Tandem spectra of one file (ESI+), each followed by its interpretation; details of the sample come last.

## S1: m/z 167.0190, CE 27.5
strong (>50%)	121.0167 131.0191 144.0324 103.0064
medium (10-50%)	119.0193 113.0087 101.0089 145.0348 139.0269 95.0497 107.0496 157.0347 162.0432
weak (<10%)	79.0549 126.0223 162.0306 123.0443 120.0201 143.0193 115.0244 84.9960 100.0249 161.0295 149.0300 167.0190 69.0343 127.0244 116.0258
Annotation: Unknown.

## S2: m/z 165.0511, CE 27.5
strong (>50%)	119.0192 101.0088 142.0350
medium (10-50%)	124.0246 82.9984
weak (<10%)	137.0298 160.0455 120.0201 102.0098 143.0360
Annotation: Likely magnesium adduct ion: MgC6H9N2O2+. Confidence 0.65.

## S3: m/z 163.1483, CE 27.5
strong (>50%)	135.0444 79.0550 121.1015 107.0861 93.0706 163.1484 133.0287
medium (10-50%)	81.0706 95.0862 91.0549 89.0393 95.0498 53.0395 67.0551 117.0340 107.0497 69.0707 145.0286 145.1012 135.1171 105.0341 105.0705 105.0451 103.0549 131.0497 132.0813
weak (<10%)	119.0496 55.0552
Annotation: Composition C12H19+; not identified further. Confidence 1.00.
Fragment ions: m/z 53.0395 C4H5+ | m/z 55.0552 C4H7+ | m/z 67.0551 C5H7+ loss of C7H12 | m/z 69.0707 C5H9+ loss of C7H10 | m/z 79.0550 C6H7+ loss of C6H12 | m/z 81.0706 C6H9+ loss of C6H10 | m/z 91.0549 C7H7+ loss of C5H12 | m/z 93.0706 C7H9+ loss of C5H10 | m/z 95.0862 C7H11+ loss of C5H8 | m/z 105.0705 C8H9+ loss of C4H10 | m/z 107.0861 C8H11+ loss of C4H8 | m/z 121.1015 C9H13+ loss of C3H6 | m/z 135.1171 C10H15+ loss of C2H4 | m/z 163.1484 C12H19+ (precursor)

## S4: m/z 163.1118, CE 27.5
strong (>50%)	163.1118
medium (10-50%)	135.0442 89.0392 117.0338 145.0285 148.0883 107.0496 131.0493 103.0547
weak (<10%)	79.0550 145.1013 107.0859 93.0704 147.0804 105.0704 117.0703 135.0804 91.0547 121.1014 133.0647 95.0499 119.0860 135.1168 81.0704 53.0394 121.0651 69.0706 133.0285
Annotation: Composition C11H15O+; not identified further. Confidence 0.97.
Candidates for C11H16O2 [M+H-H2O]+, with the chance of each: Dihydroactinidiolide, CC1(C)CCCC2(C)OC(=O)C=C12 30% | none of these 70%
Fragment ions: m/z 53.0394 C4H5+ | m/z 79.0550 C6H7+ loss of C5H8O | m/z 81.0704 C6H9+ loss of C5H6O | m/z 89.0392 C7H5+ loss of C4H10O | m/z 91.0547 C7H7+ loss of C4H8O | m/z 93.0704 C7H9+ loss of C4H6O | m/z 95.0499 C6H7O+ loss of C5H8 | m/z 103.0547 C8H7+ loss of C3H8O | m/z 105.0704 C8H9+ loss of C3H6O | m/z 107.0496 C7H7O+ loss of C4H8 | m/z 107.0859 C8H11+ loss of C3H4O | m/z 117.0703 C9H9+ loss of C2H6O | m/z 119.0860 C9H11+ loss of C2H4O | m/z 121.0651 C8H9O+ loss of C3H6 | m/z 121.1014 C9H13+ loss of C2H2O | m/z 133.0647 C9H9O+ loss of C2H6 | m/z 135.0804 C9H11O+ loss of C2H4 | m/z 135.1168 C10H15+ loss of CO | m/z 145.1013 C11H13+ loss of H2O | m/z 147.0804 C10H11O+ loss of CH4 | m/z 148.0883 C10H12O+• | m/z 163.1118 C11H15O+ (precursor)

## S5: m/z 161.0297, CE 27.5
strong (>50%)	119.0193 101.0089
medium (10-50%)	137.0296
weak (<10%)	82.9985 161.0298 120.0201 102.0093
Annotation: Likely magnesium adduct ion: MgC4H9O5+. Confidence 0.83.

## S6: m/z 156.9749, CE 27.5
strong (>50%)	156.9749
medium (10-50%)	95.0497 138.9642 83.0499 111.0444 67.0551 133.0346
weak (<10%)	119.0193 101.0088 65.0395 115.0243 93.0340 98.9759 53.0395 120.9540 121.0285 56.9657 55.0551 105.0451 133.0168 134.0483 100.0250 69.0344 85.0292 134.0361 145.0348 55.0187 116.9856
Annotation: Mass differences fit H2O to 138.9642, 2 H2O to 120.9540.

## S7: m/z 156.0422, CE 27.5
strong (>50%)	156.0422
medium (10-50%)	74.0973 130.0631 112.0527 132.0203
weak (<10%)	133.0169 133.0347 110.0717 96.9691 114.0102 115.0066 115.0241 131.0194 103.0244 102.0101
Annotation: Mass differences fit CO2 to 112.0527, 3 H2O to 102.0101, C3H9N to 96.9691.

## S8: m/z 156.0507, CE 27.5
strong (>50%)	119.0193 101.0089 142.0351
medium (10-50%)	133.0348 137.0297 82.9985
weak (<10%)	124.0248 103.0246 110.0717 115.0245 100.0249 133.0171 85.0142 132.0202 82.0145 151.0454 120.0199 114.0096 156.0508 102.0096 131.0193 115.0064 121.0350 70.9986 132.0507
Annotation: Likely magnesium adduct ion: MgC5H10NO3+. Confidence 0.67.

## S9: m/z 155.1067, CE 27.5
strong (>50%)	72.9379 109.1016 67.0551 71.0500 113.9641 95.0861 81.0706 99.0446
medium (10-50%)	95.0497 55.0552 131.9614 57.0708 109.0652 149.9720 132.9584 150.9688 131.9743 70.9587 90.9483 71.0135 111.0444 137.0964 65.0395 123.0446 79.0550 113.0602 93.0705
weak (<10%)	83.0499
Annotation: Ion C9H15O2+, likely [M+H]+ of C9H14O2; structure open. Confidence 0.94.
Fragment ions: m/z 55.0552 C4H7+ | m/z 57.0708 C4H9+ loss of C5H6O2 | m/z 65.0395 C5H5+ loss of C4H10O2 | m/z 67.0551 C5H7+ loss of C4H8O2 | m/z 71.0135 C3H3O2+ loss of C6H12 | m/z 71.0500 C4H7O+ loss of C5H8O | m/z 79.0550 C6H7+ loss of C3H8O2 | m/z 81.0706 C6H9+ loss of C3H6O2 | m/z 83.0499 C5H7O+ loss of C4H8O | m/z 93.0705 C7H9+ loss of C2H6O2 | m/z 95.0497 C6H7O+ loss of C3H8O | m/z 95.0861 C7H11+ loss of C2H4O2 | m/z 99.0446 C5H7O2+ loss of C4H8 | m/z 109.0652 C7H9O+ loss of C2H6O | m/z 109.1016 C8H13+ loss of CH2O2 | m/z 111.0444 C6H7O2+ loss of C3H8 | m/z 113.0602 C6H9O2+ loss of C3H6 | m/z 137.0964 C9H13O+ loss of H2O

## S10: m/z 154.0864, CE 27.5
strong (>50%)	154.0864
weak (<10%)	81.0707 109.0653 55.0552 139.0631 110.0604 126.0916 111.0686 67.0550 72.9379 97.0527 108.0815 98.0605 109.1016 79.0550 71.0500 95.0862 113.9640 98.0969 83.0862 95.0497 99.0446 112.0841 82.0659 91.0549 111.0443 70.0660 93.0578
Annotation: Ion C8H12NO2+, likely [M+H]+ of C8H11NO2; structure open. Confidence 0.84.
Fragment ions: m/z 55.0552 C4H7+ loss of C4H5NO2 | m/z 67.0550 C5H7+ loss of C3H5NO2 | m/z 70.0660 C4H8N+ loss of C4H4O2 | m/z 71.0500 C4H7O+ loss of C4H5NO | m/z 79.0550 C6H7+ loss of C2H5NO2 | m/z 81.0707 C6H9+ loss of C2H3NO2 | m/z 82.0659 C5H8N+ loss of C3H4O2 | m/z 83.0862 C6H11+ loss of C2HNO2 | m/z 91.0549 C7H7+ loss of CH5NO2 | m/z 93.0578 C6H7N+• | m/z 95.0497 C6H7O+ loss of C2H5NO | m/z 95.0862 C7H11+ loss of CHNO2 | m/z 98.0605 C5H8NO+ loss of C3H4O | m/z 98.0969 C6H12N+ loss of C2O2 | m/z 99.0446 C5H7O2+ loss of C3H5N | m/z 108.0815 C7H10N+ loss of CH2O2 | m/z 109.0653 C7H9O+ loss of CH3NO | m/z 110.0604 C6H8NO+ loss of C2H4O | m/z 111.0443 C6H7O2+ loss of C2H5N | m/z 126.0916 C7H12NO+ loss of CO | m/z 139.0631 C7H9NO2+• | m/z 154.0864 C8H12NO2+ (precursor)

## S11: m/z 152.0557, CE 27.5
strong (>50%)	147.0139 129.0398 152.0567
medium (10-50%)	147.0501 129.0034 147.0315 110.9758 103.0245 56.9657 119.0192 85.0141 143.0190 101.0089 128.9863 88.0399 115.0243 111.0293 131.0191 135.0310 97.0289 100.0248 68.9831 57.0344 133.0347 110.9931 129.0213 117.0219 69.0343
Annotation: Mass differences fit CH2O2 + H2O to 88.0399. By mass alone: 88.0399 C3H6NO2+.

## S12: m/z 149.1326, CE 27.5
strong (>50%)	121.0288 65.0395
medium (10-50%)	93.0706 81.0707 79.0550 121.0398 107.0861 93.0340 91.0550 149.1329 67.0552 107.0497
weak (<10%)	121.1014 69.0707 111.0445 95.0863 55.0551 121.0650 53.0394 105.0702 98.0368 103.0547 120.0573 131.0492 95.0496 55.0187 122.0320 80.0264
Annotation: Composition C11H17+; not identified further. Confidence 1.00.
Fragment ions: m/z 53.0394 C4H5+ loss of C7H12 | m/z 55.0551 C4H7+ loss of C7H10 | m/z 65.0395 C5H5+ loss of C6H12 | m/z 67.0552 C5H7+ loss of C6H10 | m/z 69.0707 C5H9+ loss of C6H8 | m/z 79.0550 C6H7+ loss of C5H10 | m/z 81.0707 C6H9+ loss of C5H8 | m/z 91.0550 C7H7+ loss of C4H10 | m/z 93.0706 C7H9+ loss of C4H8 | m/z 95.0863 C7H11+ loss of C4H6 | m/z 105.0702 C8H9+ loss of C3H8 | m/z 107.0861 C8H11+ loss of C3H6 | m/z 121.1014 C9H13+ loss of C2H4 | m/z 149.1329 C11H17+ (precursor)

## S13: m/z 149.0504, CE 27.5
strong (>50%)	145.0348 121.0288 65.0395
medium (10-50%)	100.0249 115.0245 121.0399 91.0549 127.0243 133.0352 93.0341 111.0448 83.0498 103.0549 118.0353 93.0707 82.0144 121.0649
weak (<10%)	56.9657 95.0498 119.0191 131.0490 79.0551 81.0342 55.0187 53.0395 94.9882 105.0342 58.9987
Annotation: No annotation.

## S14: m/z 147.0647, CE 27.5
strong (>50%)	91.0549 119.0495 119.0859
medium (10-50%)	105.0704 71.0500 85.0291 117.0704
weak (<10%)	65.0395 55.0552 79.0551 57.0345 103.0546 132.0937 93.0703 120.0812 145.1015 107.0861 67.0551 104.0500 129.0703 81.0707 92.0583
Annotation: Tentative composition C6H11O4+. This spectrum alone may not be enough to confirm it. Some main peaks are unassigned, so the spectrum may be mixed.

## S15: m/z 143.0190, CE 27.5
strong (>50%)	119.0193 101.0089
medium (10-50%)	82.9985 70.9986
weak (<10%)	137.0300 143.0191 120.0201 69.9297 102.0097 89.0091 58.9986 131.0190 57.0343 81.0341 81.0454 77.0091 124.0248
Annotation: Likely magnesium adduct ion: MgC4H7O4+. Confidence 0.52.

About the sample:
Species named by the depositors: Nyssa sinensis
Instrument: Q Exactive
Study: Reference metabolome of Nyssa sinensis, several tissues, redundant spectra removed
